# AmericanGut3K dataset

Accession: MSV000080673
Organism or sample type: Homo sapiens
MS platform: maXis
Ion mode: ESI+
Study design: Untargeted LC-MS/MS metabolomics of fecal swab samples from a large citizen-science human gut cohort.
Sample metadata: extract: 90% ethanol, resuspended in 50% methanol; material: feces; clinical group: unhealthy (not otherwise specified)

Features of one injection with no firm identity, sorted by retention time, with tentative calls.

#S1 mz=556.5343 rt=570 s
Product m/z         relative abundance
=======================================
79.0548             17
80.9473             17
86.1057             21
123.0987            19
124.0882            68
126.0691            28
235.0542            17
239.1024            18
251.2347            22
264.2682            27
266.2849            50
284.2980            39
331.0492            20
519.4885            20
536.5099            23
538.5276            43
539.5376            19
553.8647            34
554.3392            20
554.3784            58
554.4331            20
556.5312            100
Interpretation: Fragments with one fitting formula: 79.0548 C6H7+.

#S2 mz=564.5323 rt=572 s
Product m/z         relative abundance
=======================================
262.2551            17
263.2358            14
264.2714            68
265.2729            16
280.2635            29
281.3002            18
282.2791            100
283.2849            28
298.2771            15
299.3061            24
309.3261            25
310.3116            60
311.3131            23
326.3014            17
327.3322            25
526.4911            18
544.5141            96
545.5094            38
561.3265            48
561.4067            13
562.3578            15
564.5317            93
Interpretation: Ion formula probably C36H70NO3+. A better scan would help confirm this.

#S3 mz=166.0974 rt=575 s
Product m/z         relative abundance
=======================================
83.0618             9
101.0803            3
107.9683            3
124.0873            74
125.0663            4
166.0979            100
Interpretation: Likely formula C8H11N3O ([M+H]+, ion C8H12N3O+). Likely class: Organonitrogen compounds. A better scan would help confirm this. Estimated probability 0.87.
Annotated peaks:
166.0979 C8H12N3O+ precursor
124.0873 C6H10N3+
Candidates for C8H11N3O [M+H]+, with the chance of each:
N-(2,5-dimethylpyrimidin-4-yl)acetamide, CC(=O)Nc1nc(C)ncc1C (in silico) 0.06
N-(2,6-dimethylpyrimidin-4-yl)acetamide, CC(=O)Nc1cc(C)nc(C)n1 (in silico) 0.05
N-(4,6-dimethylpyrimidin-2-yl)acetamide, CC(=O)Nc1nc(C)cc(C)n1 0.05
not listed 0.84

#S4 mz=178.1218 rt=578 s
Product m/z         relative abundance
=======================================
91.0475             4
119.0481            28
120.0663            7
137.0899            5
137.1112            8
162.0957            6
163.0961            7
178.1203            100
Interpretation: Formula candidates: C11H16NO+ (score 0.13, explains 26%). Losses from the precursor: C3H9N to 119.0481.

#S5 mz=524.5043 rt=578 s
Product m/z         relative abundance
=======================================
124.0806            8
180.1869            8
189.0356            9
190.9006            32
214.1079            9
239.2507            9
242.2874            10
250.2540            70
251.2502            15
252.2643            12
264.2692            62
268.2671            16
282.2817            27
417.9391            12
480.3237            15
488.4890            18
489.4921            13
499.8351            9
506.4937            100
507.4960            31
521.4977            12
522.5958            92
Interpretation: Composition C33H66NO3+; not identified further. A better scan would help confirm this.

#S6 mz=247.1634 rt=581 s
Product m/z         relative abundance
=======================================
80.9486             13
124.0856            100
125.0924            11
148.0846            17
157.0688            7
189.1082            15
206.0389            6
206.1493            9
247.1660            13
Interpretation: Composition C11H23N2O4+; not identified further. A better scan would help confirm this.

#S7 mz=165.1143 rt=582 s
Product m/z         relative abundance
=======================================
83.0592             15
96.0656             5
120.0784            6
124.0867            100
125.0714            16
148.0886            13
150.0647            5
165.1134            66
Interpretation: Ion formula probably C8H13N4+. A better scan would help confirm this. Estimated probability 0.77.
Annotated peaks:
165.1134 C8H13N4+ precursor
124.0867 C6H10N3+
83.0592 C4H7N2+

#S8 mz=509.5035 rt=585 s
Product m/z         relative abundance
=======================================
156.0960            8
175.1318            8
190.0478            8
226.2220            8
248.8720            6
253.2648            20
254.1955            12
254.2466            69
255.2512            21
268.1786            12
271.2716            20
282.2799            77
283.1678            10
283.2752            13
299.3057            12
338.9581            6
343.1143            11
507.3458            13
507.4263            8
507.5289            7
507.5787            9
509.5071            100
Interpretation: Formula candidates: C32H65N2O2+ (score 0.77, explains 37%). The first would be C32H64N2O2 as [M+H]+. Under C32H65N2O2+: fragment formulas: 299.3057 C18H39N2O+, 283.2752 C17H35N2O+, 282.2799 C18H36NO+, 254.2466 C16H32NO+, 253.2648 C16H33N2+.

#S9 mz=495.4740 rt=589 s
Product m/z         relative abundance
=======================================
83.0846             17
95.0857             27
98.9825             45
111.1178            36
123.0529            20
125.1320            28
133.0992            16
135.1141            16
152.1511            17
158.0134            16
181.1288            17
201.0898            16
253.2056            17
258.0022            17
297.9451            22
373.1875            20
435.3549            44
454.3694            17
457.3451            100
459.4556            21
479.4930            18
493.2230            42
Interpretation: Ion formula probably C32H63O3+. A better scan would help confirm this.

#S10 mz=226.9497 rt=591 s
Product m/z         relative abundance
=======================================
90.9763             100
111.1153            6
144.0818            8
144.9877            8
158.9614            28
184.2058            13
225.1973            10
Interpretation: Likely salt cluster ion: C3H3O6Na4+. A better scan would help confirm this. Estimated probability 0.87.

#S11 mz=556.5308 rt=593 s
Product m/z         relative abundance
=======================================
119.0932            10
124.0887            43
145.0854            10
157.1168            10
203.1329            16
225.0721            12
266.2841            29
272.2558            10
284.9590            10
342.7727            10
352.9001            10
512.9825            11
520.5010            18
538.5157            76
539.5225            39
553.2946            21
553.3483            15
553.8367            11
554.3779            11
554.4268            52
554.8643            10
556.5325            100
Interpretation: A weak lead: Cer 34:0;O3, C34H69NO4, [M+H]+.

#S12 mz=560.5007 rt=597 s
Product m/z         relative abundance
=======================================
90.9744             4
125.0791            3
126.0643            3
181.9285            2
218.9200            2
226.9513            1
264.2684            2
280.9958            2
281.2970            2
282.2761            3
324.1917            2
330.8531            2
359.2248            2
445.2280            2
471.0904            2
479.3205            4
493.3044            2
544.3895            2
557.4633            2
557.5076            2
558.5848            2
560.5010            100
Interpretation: Ion formula probably C36H66NO3+. A better scan would help confirm this.

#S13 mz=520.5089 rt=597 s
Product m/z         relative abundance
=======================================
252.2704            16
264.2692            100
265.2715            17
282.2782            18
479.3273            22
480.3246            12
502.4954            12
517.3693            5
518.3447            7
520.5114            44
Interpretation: Composition C34H66NO2+; not identified further. Likely class: Sphingolipids. A better scan would help confirm this. Estimated probability 0.97.
Annotated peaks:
520.5114 C34H66NO2+ precursor
502.4954 C34H64NO+
282.2782 C18H36NO+
264.2692 C18H34N+

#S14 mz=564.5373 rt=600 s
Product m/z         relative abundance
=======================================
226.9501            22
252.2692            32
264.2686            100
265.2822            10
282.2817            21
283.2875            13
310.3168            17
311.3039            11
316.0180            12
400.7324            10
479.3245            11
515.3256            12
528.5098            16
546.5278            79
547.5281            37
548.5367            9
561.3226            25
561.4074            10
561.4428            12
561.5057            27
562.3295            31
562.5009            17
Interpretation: Composition C36H70NO3+; not identified further. A better scan would help confirm this.

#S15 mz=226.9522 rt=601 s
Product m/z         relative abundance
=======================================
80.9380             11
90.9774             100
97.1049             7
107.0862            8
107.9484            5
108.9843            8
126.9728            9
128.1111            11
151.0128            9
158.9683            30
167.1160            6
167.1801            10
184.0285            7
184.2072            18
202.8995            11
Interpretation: Likely salt cluster ion: C3H3O6Na4+. Estimated probability 0.97.

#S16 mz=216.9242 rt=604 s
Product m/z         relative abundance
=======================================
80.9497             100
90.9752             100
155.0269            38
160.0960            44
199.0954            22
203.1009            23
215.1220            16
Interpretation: Likely salt cluster ion: C2H2O4ClNa4+. A better scan would help confirm this. Estimated probability 0.94.

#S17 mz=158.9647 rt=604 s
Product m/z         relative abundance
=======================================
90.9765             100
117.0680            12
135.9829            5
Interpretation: Reads as inorganic or metal-containing ion. Estimated probability 0.80.

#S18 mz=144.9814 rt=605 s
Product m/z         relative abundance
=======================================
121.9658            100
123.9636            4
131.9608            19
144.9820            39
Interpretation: Reads as inorganic or metal-containing ion. Estimated probability 0.80.

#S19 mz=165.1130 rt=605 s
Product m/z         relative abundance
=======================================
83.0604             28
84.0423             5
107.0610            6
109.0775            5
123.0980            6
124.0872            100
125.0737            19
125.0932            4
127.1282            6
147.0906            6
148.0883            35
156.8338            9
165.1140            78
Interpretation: Composition C8H13N4+; not identified further. A better scan would help confirm this. Estimated probability 0.93.
Annotated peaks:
165.1140 C8H13N4+ precursor
124.0872 C6H10N3+
107.0610 C6H7N2+
83.0604 C4H7N2+

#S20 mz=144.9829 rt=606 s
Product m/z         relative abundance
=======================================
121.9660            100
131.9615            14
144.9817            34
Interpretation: Reads as inorganic or metal-containing ion. Estimated probability 0.80.

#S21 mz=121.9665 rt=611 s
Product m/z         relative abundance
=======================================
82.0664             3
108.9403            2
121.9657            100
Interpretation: Reads as inorganic or metal-containing ion. A better scan would help confirm this. Estimated probability 0.66.

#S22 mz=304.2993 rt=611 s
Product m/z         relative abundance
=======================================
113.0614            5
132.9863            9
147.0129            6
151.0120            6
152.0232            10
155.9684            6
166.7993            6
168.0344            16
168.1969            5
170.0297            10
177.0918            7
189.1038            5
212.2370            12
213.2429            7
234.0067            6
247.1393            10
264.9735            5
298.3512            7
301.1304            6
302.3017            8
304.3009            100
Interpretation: Ion formula probably C21H38N+.
